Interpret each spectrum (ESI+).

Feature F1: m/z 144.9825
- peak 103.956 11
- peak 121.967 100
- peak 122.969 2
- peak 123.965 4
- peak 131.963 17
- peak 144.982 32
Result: Best ion formula, uncertain: C5H2N2NaS+. This spectrum alone may not be enough to confirm it. Much of the strong signal is not assigned to this ion. Elutes at 14.6 min.

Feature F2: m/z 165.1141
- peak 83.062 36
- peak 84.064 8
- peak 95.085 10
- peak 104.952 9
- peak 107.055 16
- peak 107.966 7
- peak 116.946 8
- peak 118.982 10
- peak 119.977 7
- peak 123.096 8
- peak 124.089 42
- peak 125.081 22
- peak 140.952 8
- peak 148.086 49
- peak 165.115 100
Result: The ion is C8H13N4+. This scan alone may not settle the call. Elutes at 14.6 min.

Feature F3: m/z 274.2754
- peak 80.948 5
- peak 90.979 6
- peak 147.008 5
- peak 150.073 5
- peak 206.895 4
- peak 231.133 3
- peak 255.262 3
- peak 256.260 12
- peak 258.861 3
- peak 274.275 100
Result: Best ion formula, uncertain: C16H36NO2+. This scan alone may not settle the call. Elutes at 14.7 min.

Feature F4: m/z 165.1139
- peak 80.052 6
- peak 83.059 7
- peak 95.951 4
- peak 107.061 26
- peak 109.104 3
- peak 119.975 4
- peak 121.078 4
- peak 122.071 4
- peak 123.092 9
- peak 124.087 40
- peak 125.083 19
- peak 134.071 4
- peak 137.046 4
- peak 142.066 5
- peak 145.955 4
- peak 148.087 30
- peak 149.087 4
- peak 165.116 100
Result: Precursor loses NH3 to 148.087. Formula candidates: C8H13N4+ (score 0.92, explains 55%). Assuming C8H13N4+: fragment formulas: 148.087 C8H10N3+, 134.071 C7H8N3+, 125.083 C5H9N4+, 124.087 C6H10N3+, 123.092 C7H11N2+, 122.071 C6H8N3+, 107.061 C6H7N2+. Elutes at 14.7 min.

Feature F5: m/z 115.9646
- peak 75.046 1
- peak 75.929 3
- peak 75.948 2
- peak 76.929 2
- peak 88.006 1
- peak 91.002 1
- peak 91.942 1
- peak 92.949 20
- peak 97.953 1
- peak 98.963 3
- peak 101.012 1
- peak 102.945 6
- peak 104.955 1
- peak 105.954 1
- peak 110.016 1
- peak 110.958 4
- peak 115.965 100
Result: Reads as inorganic or metal-containing ion. Elutes at 14.7 min.

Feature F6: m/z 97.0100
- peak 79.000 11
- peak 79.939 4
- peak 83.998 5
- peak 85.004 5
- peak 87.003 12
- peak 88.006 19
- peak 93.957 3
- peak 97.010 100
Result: Best ion formula, uncertain: C2H3F2O2+. Elutes at 14.7 min.

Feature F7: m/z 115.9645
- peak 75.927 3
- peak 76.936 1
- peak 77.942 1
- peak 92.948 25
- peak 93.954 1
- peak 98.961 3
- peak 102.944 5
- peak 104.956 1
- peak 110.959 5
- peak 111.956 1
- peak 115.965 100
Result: Reads as inorganic or metal-containing ion. Elutes at 14.7 min.

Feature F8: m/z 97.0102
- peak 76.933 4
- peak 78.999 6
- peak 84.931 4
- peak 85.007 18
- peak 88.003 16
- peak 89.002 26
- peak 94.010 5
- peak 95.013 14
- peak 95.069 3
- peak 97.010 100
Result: Best ion formula, uncertain: C2H3F2O2+. This scan alone may not settle the call. Elutes at 14.7 min.

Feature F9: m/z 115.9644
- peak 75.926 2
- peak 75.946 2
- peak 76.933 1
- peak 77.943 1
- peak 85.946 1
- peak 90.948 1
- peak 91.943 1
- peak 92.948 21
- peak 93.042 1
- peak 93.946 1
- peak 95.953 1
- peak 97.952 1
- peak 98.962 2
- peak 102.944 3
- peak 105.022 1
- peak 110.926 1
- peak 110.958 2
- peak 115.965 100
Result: Reads as inorganic or metal-containing ion. Elutes at 14.7 min.

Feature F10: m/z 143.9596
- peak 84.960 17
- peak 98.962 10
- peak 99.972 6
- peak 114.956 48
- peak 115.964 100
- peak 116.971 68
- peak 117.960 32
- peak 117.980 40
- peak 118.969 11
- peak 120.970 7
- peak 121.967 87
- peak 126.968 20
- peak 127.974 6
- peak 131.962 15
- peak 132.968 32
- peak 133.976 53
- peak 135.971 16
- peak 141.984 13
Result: Reads as inorganic or metal-containing ion. Elutes at 14.7 min.

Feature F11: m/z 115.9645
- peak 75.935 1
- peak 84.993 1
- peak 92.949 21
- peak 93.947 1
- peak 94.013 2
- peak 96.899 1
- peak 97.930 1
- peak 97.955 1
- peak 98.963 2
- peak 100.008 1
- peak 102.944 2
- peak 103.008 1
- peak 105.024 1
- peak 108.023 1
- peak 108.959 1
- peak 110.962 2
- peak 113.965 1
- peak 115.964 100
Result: Reads as inorganic or metal-containing ion. Elutes at 14.8 min.

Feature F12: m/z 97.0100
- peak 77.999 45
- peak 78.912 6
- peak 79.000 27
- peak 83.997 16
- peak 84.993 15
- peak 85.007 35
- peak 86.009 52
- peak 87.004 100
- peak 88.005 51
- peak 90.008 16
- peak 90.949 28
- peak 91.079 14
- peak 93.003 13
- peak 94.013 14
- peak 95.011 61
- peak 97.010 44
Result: Best ion formula, uncertain: C2H3F2O2+. Much of the strong signal is not assigned to this ion. Elutes at 14.8 min.

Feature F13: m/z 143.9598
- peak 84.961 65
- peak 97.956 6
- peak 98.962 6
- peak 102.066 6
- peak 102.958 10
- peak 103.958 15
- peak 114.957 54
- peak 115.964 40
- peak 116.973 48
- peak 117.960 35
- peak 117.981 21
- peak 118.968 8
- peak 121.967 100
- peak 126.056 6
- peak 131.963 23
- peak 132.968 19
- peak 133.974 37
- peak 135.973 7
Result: Reads as inorganic or metal-containing ion. Elutes at 14.8 min.

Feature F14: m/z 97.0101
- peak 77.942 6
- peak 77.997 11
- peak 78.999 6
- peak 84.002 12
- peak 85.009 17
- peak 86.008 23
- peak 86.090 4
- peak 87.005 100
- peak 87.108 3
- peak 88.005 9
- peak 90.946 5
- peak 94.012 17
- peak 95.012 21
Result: Best ion formula, uncertain: C2H3F2O2+. Much of the strong signal is not assigned to this ion. Elutes at 14.8 min.

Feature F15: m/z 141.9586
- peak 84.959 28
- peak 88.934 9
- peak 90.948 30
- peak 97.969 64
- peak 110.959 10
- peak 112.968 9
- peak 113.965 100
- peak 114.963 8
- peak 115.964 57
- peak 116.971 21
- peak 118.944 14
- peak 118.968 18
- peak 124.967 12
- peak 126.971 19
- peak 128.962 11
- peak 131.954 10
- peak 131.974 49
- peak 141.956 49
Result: Reads as inorganic or metal-containing ion. Elutes at 14.8 min.

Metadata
Instrument: maXis 4G
Run details: run type: blank
Study: Nobel twin study blood plasma
